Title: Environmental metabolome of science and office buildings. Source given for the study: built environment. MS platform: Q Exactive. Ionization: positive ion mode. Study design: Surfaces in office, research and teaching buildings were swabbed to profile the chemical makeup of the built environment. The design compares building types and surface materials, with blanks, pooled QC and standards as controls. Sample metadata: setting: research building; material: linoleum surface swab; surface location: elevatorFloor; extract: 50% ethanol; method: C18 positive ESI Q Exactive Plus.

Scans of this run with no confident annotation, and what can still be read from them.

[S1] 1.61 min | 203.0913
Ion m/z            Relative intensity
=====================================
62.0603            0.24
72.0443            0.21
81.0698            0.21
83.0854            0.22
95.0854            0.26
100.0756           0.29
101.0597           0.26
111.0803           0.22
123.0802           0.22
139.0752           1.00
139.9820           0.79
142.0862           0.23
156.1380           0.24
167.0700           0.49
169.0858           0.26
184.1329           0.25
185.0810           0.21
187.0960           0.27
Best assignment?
Ion C9H15O5+, likely [M+H]+ of C9H14O5; structure open.
Peak formulas, by exact mass: 81.0698 C6H9+; 83.0854 C6H11+; 95.0854 C7H11+; 101.0597 C5H9O2+; 111.0803 C7H11O+; 123.0802 C8H11O+; 139.0752 C8H11O2+; 167.0700 C9H11O3+; 185.0810 C9H13O4+

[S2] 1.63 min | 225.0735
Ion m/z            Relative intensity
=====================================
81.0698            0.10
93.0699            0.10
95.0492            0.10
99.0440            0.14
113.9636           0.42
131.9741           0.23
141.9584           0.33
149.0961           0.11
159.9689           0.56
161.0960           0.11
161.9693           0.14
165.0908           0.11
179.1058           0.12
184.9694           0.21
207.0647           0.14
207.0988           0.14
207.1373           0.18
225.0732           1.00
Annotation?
Low-mass fragments fit 99.0440 C5H7O2+, 95.0492 C6H7O+, 93.0699 C7H9+, 81.0698 C6H9+.

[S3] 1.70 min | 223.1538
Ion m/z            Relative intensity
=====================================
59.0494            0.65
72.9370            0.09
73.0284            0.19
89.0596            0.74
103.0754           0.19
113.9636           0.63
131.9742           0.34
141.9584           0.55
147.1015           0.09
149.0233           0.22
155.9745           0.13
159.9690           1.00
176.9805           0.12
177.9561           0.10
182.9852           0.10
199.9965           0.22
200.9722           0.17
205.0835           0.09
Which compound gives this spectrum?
Ion C10H23O5+, likely [M+H]+ of C10H22O5; structure open. Some main peaks are unassigned, so the spectrum may be mixed.

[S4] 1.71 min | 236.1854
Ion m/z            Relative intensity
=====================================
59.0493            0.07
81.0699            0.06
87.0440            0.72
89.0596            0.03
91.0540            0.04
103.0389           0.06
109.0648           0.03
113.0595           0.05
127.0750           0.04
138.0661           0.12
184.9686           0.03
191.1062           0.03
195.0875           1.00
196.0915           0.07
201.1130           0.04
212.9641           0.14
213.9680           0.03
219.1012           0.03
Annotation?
Low-mass fragments fit 59.0493 C3H7O+.

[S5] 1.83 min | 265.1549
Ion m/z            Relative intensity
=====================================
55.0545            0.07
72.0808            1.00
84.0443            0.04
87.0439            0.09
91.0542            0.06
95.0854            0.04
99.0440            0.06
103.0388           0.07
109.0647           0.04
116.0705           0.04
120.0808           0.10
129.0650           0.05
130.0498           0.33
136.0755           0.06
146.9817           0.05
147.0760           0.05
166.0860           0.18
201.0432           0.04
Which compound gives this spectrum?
Tentatively Valylphenylalanine, CC(C)C(N)C(=O)NC(Cc1ccccc1)C(=O)O or a related isomer (C14H20N2O3, [M+H]+).
Peak formulas, by exact mass: 55.0545 C4H7+; 72.0808 C4H10N+; 84.0443 C4H6NO+; 87.0439 C4H7O2+; 91.0542 C7H7+; 99.0440 C5H7O2+; 103.0388 C4H7O3+; 116.0705 C5H10NO2+; 120.0808 C8H10N+; 129.0650 C5H9N2O2+; 130.0498 C5H8NO3+; 136.0755 C8H10NO+; 147.0760 C5H11N2O3+; 166.0860 C9H12NO2+
Possible structures for C14H20N2O3 [M+H]+ (probability): Valylphenylalanine, CC(C)C(N)C(=O)NC(Cc1ccccc1)C(=O)O, p=0.69; not listed, p=0.31

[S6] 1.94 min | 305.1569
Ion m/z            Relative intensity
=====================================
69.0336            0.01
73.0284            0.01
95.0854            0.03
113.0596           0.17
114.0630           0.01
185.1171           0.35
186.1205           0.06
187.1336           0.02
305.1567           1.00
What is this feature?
[M+Na]+ of C12H26O7, probably Hexaethylene glycol, OCCOCCOCCOCCOCCOCCO. Another ion of the same compound would help confirm this.
Peak formulas, by exact mass: 95.0854 C7H11+; 113.0596 C6H9O2+; 185.1171 C10H17O3+; 187.1336 C10H19O3+; 305.1567 C12H26NaO7+ (precursor)

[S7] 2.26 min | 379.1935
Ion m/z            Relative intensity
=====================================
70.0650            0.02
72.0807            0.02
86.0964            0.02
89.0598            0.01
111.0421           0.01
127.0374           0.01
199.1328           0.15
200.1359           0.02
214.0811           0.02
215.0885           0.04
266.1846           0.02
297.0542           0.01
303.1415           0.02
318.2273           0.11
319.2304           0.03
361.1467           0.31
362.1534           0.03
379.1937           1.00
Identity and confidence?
Composition C15H32NaO9+; not identified further. Another ion of the same compound would help confirm this.

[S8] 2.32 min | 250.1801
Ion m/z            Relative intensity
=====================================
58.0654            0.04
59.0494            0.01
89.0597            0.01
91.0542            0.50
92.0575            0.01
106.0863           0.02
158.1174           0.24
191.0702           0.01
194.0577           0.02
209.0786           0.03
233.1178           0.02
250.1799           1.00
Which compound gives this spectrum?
Ion C15H24NO2+, likely [M]+ of C15H24NO2; structure open.
Peak formulas, by exact mass: 58.0654 C3H8N+; 91.0542 C7H7+; 106.0863 C4H12NO2+; 158.1174 C8H16NO2+; 250.1799 C15H24NO2+ (precursor)
Possible structures for C15H24NO2 [M]+ (probability): C[N+](C)(CCCCCC(=O)O)Cc1ccccc1 (in silico), p=0.23; not listed, p=0.77

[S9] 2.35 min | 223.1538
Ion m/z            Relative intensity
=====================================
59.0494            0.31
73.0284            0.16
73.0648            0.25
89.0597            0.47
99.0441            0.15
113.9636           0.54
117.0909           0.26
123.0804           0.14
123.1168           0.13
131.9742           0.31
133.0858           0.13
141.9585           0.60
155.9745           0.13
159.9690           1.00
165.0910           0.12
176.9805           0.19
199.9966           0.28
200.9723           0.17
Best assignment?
Ion C10H23O5+, likely [M+H]+ of C10H22O5; structure open. Some main peaks are unassigned, so the spectrum may be mixed.

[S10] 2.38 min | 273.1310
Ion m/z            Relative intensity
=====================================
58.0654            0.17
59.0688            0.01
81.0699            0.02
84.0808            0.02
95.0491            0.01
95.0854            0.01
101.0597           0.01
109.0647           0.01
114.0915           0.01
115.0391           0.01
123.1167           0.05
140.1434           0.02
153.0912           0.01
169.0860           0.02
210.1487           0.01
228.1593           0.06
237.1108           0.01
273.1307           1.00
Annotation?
Ion formula probably C11H22NaO6+. Another ion of the same compound would help confirm this.

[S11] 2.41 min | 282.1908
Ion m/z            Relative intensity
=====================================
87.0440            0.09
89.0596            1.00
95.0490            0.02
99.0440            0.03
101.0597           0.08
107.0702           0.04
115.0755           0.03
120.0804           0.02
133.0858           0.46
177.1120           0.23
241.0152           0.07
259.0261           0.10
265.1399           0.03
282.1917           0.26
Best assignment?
[M+NH4]+ of C12H24O6, probably 18-Crown-6, C1COCCOCCOCCOCCOCCO1.
Peak formulas, by exact mass: 87.0440 C4H7O2+; 89.0596 C4H9O2+; 101.0597 C5H9O2+; 177.1120 C8H17O4+; 282.1917 C12H28NO6+ (precursor)
Possible structures for C12H24O6 [M+NH4]+ (probability): 18-Crown-6, C1COCCOCCOCCOCCOCCO1, p=0.77; not listed, p=0.23

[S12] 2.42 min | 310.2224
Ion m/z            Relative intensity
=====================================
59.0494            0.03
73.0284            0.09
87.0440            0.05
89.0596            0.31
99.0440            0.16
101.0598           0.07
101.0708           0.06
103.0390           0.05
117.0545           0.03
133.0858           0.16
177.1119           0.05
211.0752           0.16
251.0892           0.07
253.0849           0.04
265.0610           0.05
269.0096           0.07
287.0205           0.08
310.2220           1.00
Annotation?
Ion formula probably C14H32NO6+.
Peak formulas, by exact mass: 59.0494 C3H7O+; 73.0284 C3H5O2+; 87.0440 C4H7O2+; 89.0596 C4H9O2+; 99.0440 C5H7O2+; 101.0598 C5H9O2+; 103.0390 C4H7O3+; 117.0545 C5H9O3+; 177.1119 C8H17O4+; 310.2220 C14H32NO6+ (precursor)

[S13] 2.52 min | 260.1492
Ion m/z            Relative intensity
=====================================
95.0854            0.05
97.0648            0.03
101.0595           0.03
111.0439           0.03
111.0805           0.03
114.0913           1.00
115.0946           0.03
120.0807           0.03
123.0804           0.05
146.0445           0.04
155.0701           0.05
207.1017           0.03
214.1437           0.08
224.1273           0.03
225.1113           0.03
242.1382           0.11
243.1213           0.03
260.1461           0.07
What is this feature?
[M+H]+ of C12H21NO5; best candidate, uncertain: 6-(5-carboxypentylamino)-6-oxohexanoic acid, O=C(O)CCCCCNC(=O)CCCCC(=O)O.
Peak formulas, by exact mass: 95.0854 C7H11+; 114.0913 C6H12NO+; 123.0804 C8H11O+; 155.0701 C8H11O3+; 214.1437 C11H20NO3+; 242.1382 C12H20NO4+; 260.1461 C12H22NO5+ (precursor)
Possible structures for C12H21NO5 [M+H]+ (probability): 6-(5-carboxypentylamino)-6-oxohexanoic acid, O=C(O)CCCCCNC(=O)CCCCC(=O)O, p=0.59; 6-(6-aminohexanoyloxy)-6-oxohexanoic acid, NCCCCCC(=O)OC(=O)CCCCC(=O)O, p=0.04; not listed, p=0.37

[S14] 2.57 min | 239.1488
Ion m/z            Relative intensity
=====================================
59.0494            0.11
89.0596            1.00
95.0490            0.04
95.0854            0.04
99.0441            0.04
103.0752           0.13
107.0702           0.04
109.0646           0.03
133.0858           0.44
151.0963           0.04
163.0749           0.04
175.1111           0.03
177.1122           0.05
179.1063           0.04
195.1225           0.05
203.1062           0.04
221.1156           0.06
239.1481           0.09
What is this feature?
[M+H]+ of C10H22O6, probably pentaethylene glycol, OCCOCCOCCOCCOCCO.
Peak formulas, by exact mass: 59.0494 C3H7O+; 89.0596 C4H9O2+; 95.0490 C6H7O+; 99.0441 C5H7O2+; 103.0752 C5H11O2+; 151.0963 C6H15O4+; 177.1122 C8H17O4+; 195.1225 C8H19O5+; 239.1481 C10H23O6+ (precursor)
Possible structures for C10H22O6 [M+H]+ (probability): pentaethylene glycol, OCCOCCOCCOCCOCCO, p=0.84; not listed, p=0.16

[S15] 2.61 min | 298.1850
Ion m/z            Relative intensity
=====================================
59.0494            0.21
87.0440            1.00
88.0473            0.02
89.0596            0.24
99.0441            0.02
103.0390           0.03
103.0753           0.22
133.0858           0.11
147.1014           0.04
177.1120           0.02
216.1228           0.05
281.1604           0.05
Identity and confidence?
Ion C12H28NO7+, likely [M+NH4]+ of C12H24O7; structure open.
Peak formulas, by exact mass: 59.0494 C3H7O+; 87.0440 C4H7O2+; 89.0596 C4H9O2+; 103.0753 C5H11O2+; 147.1014 C7H15O3+; 216.1228 C10H18NO4+; 281.1604 C12H25O7+
Possible structures for C12H24O7 [M+NH4]+ (probability): COCCOCCOCCOCCOCC(=O)OC, p=0.12; COCCOCCOCCOCC(=O)OCCOC (in silico), p=0.09; not listed, p=0.79

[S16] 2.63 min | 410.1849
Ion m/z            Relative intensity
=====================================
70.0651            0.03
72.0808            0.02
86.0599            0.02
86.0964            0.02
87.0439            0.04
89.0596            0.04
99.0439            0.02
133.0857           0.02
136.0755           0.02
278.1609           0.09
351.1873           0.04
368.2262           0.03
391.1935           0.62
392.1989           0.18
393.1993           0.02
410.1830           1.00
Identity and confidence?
Low-mass fragments fit 89.0596 C4H9O2+, 87.0439 C4H7O2+.

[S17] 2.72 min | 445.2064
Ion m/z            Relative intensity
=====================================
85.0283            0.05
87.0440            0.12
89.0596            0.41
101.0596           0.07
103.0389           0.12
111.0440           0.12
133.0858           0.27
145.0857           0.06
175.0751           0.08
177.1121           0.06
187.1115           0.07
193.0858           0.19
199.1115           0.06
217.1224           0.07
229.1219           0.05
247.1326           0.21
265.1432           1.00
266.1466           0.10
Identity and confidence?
[M+H]+ of C21H32O10; probably dihydrophaseic acid 4-O-glucoside, CC(C=CC1(O)C2(C)COC1(C)CC(OC1OC(CO)C(O)C(O)C1O)C2)=CC(=O)O or a near isomer. Likely class: Prenol lipids.
Peak formulas, by exact mass: 85.0283 C4H5O2+; 87.0440 C4H7O2+; 89.0596 C4H9O2+; 101.0596 C5H9O2+; 103.0389 C4H7O3+; 111.0440 C6H7O2+; 145.0857 C7H13O3+; 175.0751 C11H11O2+; 177.1121 C8H17O4+; 187.1115 C13H15O+; 193.0858 C11H13O3+; 199.1115 C14H15O+; 217.1224 C14H17O2+; 229.1219 C15H17O2+; 247.1326 C15H19O3+; 265.1432 C15H21O4+
Possible structures for C21H32O10 [M+H]+ (probability): dihydrophaseic acid 4-O-glucoside, CC(C=CC1(O)C2(C)COC1(C)CC(OC1OC(CO)C(O)C(O)C1O)C2)=CC(=O)O, p=0.75; not listed, p=0.25

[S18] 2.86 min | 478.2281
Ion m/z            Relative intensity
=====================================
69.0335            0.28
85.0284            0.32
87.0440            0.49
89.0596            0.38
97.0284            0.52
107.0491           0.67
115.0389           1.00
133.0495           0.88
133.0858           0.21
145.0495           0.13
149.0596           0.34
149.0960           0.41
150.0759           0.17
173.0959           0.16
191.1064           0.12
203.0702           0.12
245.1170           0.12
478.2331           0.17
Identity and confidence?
Tentatively CC(CCc1ccc(O)cc1)OC1OC(COC2OCC(O)(CO)C2O)C(O)C(O)C1O or a related isomer (C21H32O11, [M+NH4]+).
Peak formulas, by exact mass: 69.0335 C4H5O+; 85.0284 C4H5O2+; 87.0440 C4H7O2+; 89.0596 C4H9O2+; 97.0284 C5H5O2+; 107.0491 C7H7O+; 115.0389 C5H7O3+; 133.0495 C5H9O4+; 145.0495 C6H9O4+; 149.0596 C9H9O2+; 149.0960 C10H13O+; 150.0759 C5H12NO4+; 173.0959 C12H13O+; 191.1064 C12H15O2+; 203.0702 C12H11O3+; 245.1170 C15H17O3+; 478.2331 C21H36NO11+ (precursor)
Possible structures for C21H32O11 [M+NH4]+ (probability): CC(CCc1ccc(O)cc1)OC1OC(COC2OCC(O)(CO)C2O)C(O)C(O)C1O, p=0.62; CC(CCc1ccc(O)cc1)OC1OC(COC2OC(CO)C(O)C2O)C(O)C(O)C1O, p=0.06; CC(CCc1ccc(O)cc1)OC1OC(COC2OCC(O)C(O)C2O)C(O)C(O)C1O, p=0.03; not listed, p=0.29

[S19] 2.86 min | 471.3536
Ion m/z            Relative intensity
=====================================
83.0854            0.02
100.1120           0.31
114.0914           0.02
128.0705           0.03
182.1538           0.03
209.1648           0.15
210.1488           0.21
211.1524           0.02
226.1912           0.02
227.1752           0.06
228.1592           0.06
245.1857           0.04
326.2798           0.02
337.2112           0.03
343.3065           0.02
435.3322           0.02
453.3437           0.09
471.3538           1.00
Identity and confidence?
Tentatively NCCCCCCNC(=O)CCCCC(=O)NCCCCCCNC(=O)CCCCC(=O)O or a related isomer (C24H46N4O5, [M+H]+).
Peak formulas, by exact mass: 83.0854 C6H11+; 100.1120 C6H14N+; 114.0914 C6H12NO+; 128.0705 C6H10NO2+; 182.1538 C11H20NO+; 209.1648 C12H21N2O+; 210.1488 C12H20NO2+; 226.1912 C12H24N3O+; 227.1752 C12H23N2O2+; 228.1592 C12H22NO3+; 245.1857 C12H25N2O3+; 326.2798 C18H36N3O2+; 343.3065 C18H39N4O2+; 435.3322 C24H43N4O3+; 453.3437 C24H45N4O4+; 471.3538 C24H47N4O5+ (precursor)
Possible structures for C24H46N4O5 [M+H]+ (probability): NCCCCCCNC(=O)CCCCC(=O)NCCCCCCNC(=O)CCCCC(=O)O, p=0.40; not listed, p=0.60

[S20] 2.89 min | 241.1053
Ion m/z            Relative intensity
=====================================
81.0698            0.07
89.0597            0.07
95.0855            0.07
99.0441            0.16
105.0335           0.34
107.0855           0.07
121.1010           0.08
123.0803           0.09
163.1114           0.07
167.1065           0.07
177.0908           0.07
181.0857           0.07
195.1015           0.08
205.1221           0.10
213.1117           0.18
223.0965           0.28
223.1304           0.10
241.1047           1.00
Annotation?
Low-mass fragments fit 163.1114 C11H15O+, 123.0803 C8H11O+, 121.1010 C9H13+, 107.0855 C8H11+, 99.0441 C5H7O2+, 95.0855 C7H11+, 89.0597 C4H9O2+, 81.0698 C6H9+. Often a marker: 89.0597 (polyethylene glycol unit); isomers are possible.

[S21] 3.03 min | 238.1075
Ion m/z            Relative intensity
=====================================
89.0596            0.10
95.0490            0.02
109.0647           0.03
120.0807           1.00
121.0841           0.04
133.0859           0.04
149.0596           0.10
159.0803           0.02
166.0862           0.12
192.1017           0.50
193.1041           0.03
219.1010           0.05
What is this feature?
[M+H]+ of C12H15NO4; best candidate, uncertain: N-lactoyl-phenylalanine, CC(O)C(=O)NC(Cc1ccccc1)C(=O)O.
Peak formulas, by exact mass: 89.0596 C4H9O2+; 120.0807 C8H10N+; 149.0596 C9H9O2+; 166.0862 C9H12NO2+; 192.1017 C11H14NO2+
Possible structures for C12H15NO4 [M+H]+ (probability): N-lactoyl-phenylalanine, CC(O)C(=O)NC(Cc1ccccc1)C(=O)O, p=0.58; 3-hydroxypropionyl phenylalanine, O=C(CCO)NC(Cc1ccccc1)C(=O)O, p=0.07; not listed, p=0.35

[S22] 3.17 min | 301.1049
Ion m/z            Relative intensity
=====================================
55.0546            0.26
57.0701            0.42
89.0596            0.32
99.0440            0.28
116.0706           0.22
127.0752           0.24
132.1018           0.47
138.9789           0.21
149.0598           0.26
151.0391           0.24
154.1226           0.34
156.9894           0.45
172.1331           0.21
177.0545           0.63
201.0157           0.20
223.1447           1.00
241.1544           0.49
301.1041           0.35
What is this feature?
Low-mass fragments fit 172.1331 C9H18NO2+, 154.1226 C9H16NO+, 132.1018 C6H14NO2+, 127.0752 C7H11O2+, 116.0706 C5H10NO2+, 99.0440 C5H7O2+, 89.0596 C4H9O2+, 57.0701 C4H9+, 55.0546 C4H7+. Often a marker: 89.0596 (polyethylene glycol unit); isomers are possible.

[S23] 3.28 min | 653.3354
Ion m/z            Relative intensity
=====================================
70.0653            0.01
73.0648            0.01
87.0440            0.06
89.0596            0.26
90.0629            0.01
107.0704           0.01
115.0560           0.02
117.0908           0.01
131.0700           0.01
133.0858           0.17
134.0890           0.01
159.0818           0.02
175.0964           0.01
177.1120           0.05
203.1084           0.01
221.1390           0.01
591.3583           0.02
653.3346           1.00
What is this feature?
Ion C28H54NaO15+, likely [M+Na]+ of C28H54O15; structure open. Another ion of the same compound would help confirm this.
Peak formulas, by exact mass: 87.0440 C4H7O2+; 89.0596 C4H9O2+; 131.0700 C6H11O3+; 177.1120 C8H17O4+; 653.3346 C28H54NaO15+ (precursor)

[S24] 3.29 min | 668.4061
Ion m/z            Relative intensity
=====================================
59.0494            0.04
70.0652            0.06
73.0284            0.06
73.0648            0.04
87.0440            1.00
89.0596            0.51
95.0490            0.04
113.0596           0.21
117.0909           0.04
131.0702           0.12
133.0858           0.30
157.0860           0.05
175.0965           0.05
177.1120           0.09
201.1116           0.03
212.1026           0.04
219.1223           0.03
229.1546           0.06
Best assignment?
Ion formula probably C28H62NO16+. Another ion of the same compound would help confirm this.
Peak formulas, by exact mass: 70.0652 C4H8N+; 73.0284 C3H5O2+; 73.0648 C4H9O+; 87.0440 C4H7O2+; 89.0596 C4H9O2+; 95.0490 C6H7O+; 113.0596 C6H9O2+; 117.0909 C6H13O2+; 131.0702 C6H11O3+; 157.0860 C8H13O3+; 175.0965 C8H15O4+; 177.1120 C8H17O4+

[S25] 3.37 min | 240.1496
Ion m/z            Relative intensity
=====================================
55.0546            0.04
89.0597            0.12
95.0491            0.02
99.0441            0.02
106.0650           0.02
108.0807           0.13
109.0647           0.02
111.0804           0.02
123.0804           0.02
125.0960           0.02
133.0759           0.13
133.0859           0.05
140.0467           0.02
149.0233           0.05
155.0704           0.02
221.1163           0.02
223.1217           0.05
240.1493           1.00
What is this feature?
[M+H]+ of C15H17N3; best candidate, uncertain: Ditolylguanidine, Cc1ccccc1N=C(N)Nc1ccccc1C.
